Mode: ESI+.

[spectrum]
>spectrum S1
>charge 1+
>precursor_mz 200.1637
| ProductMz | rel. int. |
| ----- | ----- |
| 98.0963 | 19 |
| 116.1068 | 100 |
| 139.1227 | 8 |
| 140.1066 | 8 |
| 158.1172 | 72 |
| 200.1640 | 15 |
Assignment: C11H22NO2+; most likely C11H21NO2 as [M+H]+. No structure assigned. RT = 4433 s.
Peaks: 200.1640: precursor; 158.1172: C8H16NO2+ (loss of C3H6); 140.1066: C8H14NO+ (loss of C3H8O); 116.1068: C6H14NO+ (loss of C5H8O); 98.0963: C6H12N+

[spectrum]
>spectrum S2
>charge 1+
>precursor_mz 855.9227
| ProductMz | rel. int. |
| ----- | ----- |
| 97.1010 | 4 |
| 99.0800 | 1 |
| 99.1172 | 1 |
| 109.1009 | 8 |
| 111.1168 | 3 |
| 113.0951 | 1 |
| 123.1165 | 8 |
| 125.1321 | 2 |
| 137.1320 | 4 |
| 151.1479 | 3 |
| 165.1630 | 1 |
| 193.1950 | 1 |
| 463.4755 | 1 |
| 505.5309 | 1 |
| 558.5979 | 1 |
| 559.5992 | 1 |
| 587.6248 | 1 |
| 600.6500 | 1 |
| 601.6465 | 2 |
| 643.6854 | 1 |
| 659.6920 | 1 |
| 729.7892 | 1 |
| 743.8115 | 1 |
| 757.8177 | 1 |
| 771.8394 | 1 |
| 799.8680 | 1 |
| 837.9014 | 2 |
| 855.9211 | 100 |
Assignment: Fragments with one fitting formula: 165.1630 C12H21+, 151.1479 C11H19+, 137.1320 C10H17+, 125.1321 C9H17+, 123.1165 C9H15+, 111.1168 C8H15+, 109.1009 C8H13+, 99.1172 C7H15+, 97.1010 C7H13+. No confident formula. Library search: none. RT = 4437 s

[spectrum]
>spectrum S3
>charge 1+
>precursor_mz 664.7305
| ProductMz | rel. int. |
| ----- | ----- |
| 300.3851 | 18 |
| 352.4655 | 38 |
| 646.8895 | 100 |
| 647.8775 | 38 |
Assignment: Likely inorganic or metal-containing ion. A better scan would help confirm this. RT = 4441 s

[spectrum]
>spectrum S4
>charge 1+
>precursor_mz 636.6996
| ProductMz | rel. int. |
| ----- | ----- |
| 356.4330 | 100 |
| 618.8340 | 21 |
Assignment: Likely inorganic or metal-containing ion. A better scan would help confirm this. RT = 4441 s

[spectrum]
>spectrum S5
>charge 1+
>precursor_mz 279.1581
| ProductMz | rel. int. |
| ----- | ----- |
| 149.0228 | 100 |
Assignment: Tentatively Dibutyl phthalate, CCCCOC(=O)c1ccccc1C(=O)OCCCC or a related isomer (C16H22O4, [M+H]+). RT = 4441 s.
Peaks: 149.0228: C8H5O3+
Chance of each structure for C16H22O4 [M+H]+: Dibutyl phthalate, CCCCOC(=O)c1ccccc1C(=O)OCCCC (0.52); Diisobutyl phthalate, CC(C)COC(=O)c1ccccc1C(=O)OCC(C)C (0.07); MEHP, CCCCC(CC)COC(=O)c1ccccc1C(=O)O (0.05); other (0.36)

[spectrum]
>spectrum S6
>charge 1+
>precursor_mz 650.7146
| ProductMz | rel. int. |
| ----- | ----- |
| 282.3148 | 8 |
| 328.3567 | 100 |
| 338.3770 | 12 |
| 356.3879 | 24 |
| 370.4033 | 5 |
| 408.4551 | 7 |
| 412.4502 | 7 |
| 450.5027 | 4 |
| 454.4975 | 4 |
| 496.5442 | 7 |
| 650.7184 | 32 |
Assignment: Ion formula probably C44H92NO+. RT = 4445 s.
Peaks: 650.7184: precursor; 496.5442: C33H70NO+; 454.4975: C30H64NO+; 450.5027: C31H64N+; 412.4502: C27H58NO+; 408.4551: C28H58N+; 370.4033: C24H52NO+; 356.3879: C23H50NO+; 338.3770: C23H48N+; 328.3567: C21H46NO+; 282.3148: C19H40N+

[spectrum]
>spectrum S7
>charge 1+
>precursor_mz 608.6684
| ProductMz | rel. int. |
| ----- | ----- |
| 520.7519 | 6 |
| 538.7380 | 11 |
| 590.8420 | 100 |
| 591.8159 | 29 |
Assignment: Ion formula probably C41H86NO+. A better scan would help confirm this. RT = 4453 s

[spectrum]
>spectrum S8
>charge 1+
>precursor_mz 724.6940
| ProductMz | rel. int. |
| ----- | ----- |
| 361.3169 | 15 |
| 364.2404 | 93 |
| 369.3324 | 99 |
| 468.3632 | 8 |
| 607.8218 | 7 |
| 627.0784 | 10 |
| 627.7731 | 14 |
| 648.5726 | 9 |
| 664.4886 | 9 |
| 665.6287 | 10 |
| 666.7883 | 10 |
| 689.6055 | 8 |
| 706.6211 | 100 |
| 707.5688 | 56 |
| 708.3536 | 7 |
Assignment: Ion formula probably C49H90NO2+. A better scan would help confirm this. RT = 4454 s

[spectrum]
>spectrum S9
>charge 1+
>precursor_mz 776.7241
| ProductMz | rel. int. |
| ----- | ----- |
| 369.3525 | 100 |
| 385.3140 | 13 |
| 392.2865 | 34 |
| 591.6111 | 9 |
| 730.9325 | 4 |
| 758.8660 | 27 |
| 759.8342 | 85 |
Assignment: Tentatively the lipid CE 26:3 (C53H90O2, [M+NH4]+). RT = 4458 s

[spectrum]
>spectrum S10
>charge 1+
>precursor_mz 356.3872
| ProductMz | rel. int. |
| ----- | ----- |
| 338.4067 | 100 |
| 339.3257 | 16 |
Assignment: Ion formula probably C23H50NO+. A better scan would help confirm this. Some main peaks are unassigned, so the spectrum may be mixed. RT = 4459 s

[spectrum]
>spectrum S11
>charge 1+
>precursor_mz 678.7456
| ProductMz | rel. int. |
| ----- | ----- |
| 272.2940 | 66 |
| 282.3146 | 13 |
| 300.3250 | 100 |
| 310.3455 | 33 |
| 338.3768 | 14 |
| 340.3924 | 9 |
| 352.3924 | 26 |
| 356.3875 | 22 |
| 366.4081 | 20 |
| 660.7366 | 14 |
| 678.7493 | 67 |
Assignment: Mass differences fit H2O to 660.7366. Tentative formulas, best first: C46H96NO+ 0.66. If C46H96NO+: main product ions: 660.7366 C46H94N+, 366.4081 C25H52N+, 356.3875 C23H50NO+, 352.3924 C24H50N+, 340.3924 C23H50N+, 338.3768 C23H48N+, 310.3455 C21H44N+, 300.3250 C19H42NO+, 282.3146 C19H40N+, 272.2940 C17H38NO+. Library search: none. RT = 4461 s

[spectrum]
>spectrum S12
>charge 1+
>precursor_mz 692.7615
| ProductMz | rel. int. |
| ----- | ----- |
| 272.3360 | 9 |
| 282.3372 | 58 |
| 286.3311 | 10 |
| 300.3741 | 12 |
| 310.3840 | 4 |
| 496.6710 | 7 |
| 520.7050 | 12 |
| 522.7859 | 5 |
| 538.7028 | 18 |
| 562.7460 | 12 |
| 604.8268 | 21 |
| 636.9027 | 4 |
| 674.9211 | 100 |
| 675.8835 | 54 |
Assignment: Likely inorganic or metal-containing ion. RT = 4467 s

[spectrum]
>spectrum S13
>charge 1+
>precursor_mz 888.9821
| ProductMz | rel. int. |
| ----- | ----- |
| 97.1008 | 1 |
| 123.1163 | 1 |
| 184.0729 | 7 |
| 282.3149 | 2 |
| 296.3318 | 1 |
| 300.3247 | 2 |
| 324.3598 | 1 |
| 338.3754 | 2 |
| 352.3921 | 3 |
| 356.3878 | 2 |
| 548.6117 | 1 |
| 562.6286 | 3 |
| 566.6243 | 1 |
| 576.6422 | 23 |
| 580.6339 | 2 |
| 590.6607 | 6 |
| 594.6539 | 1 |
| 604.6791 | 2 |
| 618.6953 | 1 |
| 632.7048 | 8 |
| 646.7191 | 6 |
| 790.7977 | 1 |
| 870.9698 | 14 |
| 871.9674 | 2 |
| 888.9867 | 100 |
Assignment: Mass differences fit H2O to 870.9698. Fragments with one fitting formula: 123.1163 C9H15+. No confident formula. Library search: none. RT = 4469 s

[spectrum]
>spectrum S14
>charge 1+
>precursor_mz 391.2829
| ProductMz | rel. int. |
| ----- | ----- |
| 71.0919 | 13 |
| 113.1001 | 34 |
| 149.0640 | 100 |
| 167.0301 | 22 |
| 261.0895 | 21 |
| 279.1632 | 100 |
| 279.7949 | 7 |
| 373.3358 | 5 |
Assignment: Ion formula probably C24H39O4+. Some main peaks are unassigned, so the spectrum may be mixed. RT = 4473 s

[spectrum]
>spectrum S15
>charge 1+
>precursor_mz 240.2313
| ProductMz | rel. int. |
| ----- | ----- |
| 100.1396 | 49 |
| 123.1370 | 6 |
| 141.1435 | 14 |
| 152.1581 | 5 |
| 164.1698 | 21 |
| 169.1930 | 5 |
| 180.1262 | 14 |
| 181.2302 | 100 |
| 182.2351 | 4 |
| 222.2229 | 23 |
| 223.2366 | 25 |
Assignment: Ion formula probably C15H30NO+. Some main peaks are unassigned, so the spectrum may be mixed. RT = 4476 s

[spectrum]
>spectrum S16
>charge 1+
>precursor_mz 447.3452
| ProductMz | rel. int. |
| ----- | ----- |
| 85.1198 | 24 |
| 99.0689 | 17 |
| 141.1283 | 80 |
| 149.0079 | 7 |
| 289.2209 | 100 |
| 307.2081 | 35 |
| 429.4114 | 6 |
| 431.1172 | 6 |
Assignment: Ion formula probably C28H47O4+. Some main peaks are unassigned, so the spectrum may be mixed. RT = 4479 s

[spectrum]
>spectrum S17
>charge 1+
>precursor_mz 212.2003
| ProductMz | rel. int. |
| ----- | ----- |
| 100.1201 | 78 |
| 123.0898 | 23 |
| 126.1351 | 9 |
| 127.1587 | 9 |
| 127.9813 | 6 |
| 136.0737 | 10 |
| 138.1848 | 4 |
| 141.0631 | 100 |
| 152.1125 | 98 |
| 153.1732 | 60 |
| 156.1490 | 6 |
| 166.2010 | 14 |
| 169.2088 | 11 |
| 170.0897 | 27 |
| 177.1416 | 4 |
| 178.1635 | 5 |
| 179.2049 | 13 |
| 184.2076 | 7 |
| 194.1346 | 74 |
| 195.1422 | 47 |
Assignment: Ion formula probably C13H26NO+. Some main peaks are unassigned, so the spectrum may be mixed. RT = 4491 s

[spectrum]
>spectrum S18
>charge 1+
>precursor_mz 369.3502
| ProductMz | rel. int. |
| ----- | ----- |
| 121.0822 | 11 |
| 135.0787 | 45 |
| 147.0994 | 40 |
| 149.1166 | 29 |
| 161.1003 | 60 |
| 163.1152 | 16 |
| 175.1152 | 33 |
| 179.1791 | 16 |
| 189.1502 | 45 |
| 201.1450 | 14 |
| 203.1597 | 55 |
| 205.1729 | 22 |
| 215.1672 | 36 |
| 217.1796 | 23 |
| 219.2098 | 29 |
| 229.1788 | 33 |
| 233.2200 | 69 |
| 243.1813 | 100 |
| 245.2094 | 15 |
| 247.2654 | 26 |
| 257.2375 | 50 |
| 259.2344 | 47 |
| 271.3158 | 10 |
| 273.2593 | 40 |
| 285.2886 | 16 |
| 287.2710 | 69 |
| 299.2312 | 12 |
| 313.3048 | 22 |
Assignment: The ion is C27H45+. A better scan would help confirm this. Some main peaks are unassigned, so the spectrum may be mixed. RT = 4495 s

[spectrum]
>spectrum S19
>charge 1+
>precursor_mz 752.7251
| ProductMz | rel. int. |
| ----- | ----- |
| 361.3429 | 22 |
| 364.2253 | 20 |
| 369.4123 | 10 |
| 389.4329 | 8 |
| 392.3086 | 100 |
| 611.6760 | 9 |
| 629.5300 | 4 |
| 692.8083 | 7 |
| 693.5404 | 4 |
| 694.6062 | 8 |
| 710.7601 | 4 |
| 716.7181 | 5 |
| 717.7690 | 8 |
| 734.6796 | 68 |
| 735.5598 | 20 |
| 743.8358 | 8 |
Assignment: Ion formula probably C51H94NO2+. RT = 4495 s

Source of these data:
Species: Homo sapiens
MS platform: LTQ Orbitrap Velos
Study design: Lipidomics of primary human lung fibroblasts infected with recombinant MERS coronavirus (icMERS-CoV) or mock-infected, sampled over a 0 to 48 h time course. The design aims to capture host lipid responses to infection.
Treatment: mock infection (control)
Time: 24 h
Method: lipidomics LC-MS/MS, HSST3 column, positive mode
Material: primary lung fibroblasts
Data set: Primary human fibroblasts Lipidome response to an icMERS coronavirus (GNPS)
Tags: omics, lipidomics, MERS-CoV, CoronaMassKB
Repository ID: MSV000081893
